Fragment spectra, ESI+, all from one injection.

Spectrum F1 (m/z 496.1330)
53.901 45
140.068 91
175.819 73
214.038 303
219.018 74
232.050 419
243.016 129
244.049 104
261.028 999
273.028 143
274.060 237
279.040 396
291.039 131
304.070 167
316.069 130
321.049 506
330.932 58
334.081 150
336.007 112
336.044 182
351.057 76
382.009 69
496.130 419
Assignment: Losses from the precursor: C6H10O5 to 334.081, C6H12O6 to 316.069. Elutes at 1.9 min.

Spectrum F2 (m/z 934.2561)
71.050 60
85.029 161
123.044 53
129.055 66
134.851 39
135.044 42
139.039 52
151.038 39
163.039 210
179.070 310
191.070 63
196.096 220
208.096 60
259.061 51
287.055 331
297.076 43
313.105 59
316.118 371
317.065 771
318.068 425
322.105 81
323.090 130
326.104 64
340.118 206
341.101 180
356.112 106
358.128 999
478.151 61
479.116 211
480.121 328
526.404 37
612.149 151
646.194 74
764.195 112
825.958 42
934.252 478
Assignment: Low-mass fragments fit 85.029 C4H5O2+, 71.050 C4H7O+. Elutes at 1.9 min.

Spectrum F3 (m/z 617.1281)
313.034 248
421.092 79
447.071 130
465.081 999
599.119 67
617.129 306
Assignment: Candidate ion formulas, none certain: C25H30O16P+ (100% of fragment height). Elutes at 3.7 min.

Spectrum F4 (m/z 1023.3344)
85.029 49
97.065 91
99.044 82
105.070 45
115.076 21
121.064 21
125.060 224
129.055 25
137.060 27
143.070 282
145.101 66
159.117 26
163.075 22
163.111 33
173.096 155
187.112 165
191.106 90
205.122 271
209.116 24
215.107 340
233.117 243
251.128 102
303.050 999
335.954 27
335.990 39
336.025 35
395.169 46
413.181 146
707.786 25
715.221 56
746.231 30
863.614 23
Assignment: Low-mass fragments fit 145.101 C11H13+, 99.044 C5H7O2+. Elutes at 4.9 min.

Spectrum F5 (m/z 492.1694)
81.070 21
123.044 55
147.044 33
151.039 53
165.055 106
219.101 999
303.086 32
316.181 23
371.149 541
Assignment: Candidate ion formulas, none certain: C24H32NO6P2+ (89% of fragment height). Elutes at 5.2 min.

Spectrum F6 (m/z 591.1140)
82.909 24
93.999 21
123.044 119 C7H7O2+
139.039 36
218.929 24
228.291 23
273.040 33
273.128 20
275.139 27
283.062 25
287.055 24
291.087 52 C15H15O6+
301.034 999 C15H9O7+
317.029 23
336.024 53
336.061 45
338.417 22
411.070 52
439.066 185 C22H15O10+
454.109 24
Assignment: Best ion formula, uncertain: C30H23O13+. Elutes at 5.2 min.

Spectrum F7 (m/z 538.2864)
85.029 663 C4H5O2+
91.039 64 C3H7O3+
95.086 53 C7H11+
97.029 143 C5H5O2+
127.039 386 C6H7O3+
141.018 731 C6H5O4+
145.049 999 C6H9O4+
159.029 239 C6H7O5+
163.060 317 C6H11O5+
177.039 71 C6H9O6+
336.112 69
336.151 148
336.188 44
355.730 57
Assignment: Best ion formula, uncertain: C24H44NO12+. Elutes at 6.2 min.

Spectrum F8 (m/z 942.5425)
71.050 66 C4H7O+
85.029 356 C4H5O2+
86.061 37
95.086 79 C7H11+
111.044 95 C6H7O2+
121.101 37
123.117 58 C9H15+
127.039 35
129.055 262 C6H9O3+
141.018 125 C6H5O4+
147.065 173
150.192 33
159.029 50 C6H7O5+
163.060 135 C6H11O5+
163.148 59 C12H19+
166.153 40
177.163 92
189.163 67 C14H21+
245.190 100 C17H25O+
255.211 75 C19H27+
267.210 72 C20H27+
269.065 36
269.225 53
271.205 50 C19H27O+
273.221 103 C19H29O+
287.075 41
336.152 71
336.186 66
405.352 538 C30H45+
405.403 61
423.362 999 C30H47O+
643.198 56
670.465 51
746.291 64
781.936 39
819.624 45
Assignment: Tentatively CC1OC(OC2C(OC3C(OC4CCC5(C)C(CCC6(C)C5CC=C5C7CC(C)(C)CC(=O)C7(C)CCC56C)C4(C)C)OC(C(=O)O)C(O)C3O)OC(CO)C(O)C2O)C(O)C(O)C1O or a related isomer (C48H76O17, [M+NH4]+). Likely class: Organooxygen compounds. Elutes at 6.7 min.
Candidates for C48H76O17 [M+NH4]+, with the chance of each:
- 0.18 CC1OC(OC2C(OC3C(OC4CCC5(C)C(CCC6(C)C5CC=C5C7CC(C)(C)CC(=O)C7(C)CCC56C)C4(C)C)OC(C(=O)O)C(O)C3O)OC(CO)C(O)C2O)C(O)C(O)C1O
- 0.82 something else

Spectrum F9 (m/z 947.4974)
330.159 79 C21H23NaO2+•
331.099 118 C21H15O4+
343.416 79
359.122 57 C12H23O12+
391.123 76
415.119 111
463.448 72 C29H60NaO2+
507.133 505
537.203 74 C19H37O17+
947.499 999 C48H76NaO17+ (precursor)
Assignment: Best ion formula, uncertain: C48H76NaO17+. Elutes at 6.8 min.

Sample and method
Organism: Tephrosia virginiana
Instrument: Orbitrap Fusion
Sample metadata: setting: botanical garden, adult live plants
Title: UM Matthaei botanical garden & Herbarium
